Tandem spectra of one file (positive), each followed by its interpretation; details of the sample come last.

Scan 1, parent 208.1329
mz[61.9434]=5
mz[70.0654]=15 = C4H8N+ loss of C8H10O2
mz[70.8788]=5
mz[121.0280]=11 = C7H5O2+ loss of C5H13N
mz[149.0592]=37 = C9H9O2+ loss of C3H9N
mz[162.0550]=48
mz[190.0491]=8
mz[190.1220]=8 = C12H16NO+ loss of H2O
mz[208.1331]=100 = precursor
ID: Ion formula C12H18NO2+; adduct and structure open. Retention 1.8 min.

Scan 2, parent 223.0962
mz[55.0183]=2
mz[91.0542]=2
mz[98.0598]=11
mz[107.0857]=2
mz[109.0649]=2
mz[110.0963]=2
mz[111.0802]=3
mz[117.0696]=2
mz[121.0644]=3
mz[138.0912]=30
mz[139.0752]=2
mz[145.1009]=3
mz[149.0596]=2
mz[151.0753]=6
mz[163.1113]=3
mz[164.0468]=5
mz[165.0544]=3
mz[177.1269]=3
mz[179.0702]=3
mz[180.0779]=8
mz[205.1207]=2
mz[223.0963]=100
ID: Tentative composition C12H15O4+. Retention 2.3 min.

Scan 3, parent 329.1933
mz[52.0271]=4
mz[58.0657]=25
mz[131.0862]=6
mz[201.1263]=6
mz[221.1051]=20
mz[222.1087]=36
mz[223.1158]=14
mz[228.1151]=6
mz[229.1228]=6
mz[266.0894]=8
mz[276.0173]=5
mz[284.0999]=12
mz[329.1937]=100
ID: Ion formula C13H25N6O4+; adduct and structure open. A better scan would help confirm this. Retention 2.3 min.

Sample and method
Source given for the study: environmental samples
Instrument: Q Exactive
Preparation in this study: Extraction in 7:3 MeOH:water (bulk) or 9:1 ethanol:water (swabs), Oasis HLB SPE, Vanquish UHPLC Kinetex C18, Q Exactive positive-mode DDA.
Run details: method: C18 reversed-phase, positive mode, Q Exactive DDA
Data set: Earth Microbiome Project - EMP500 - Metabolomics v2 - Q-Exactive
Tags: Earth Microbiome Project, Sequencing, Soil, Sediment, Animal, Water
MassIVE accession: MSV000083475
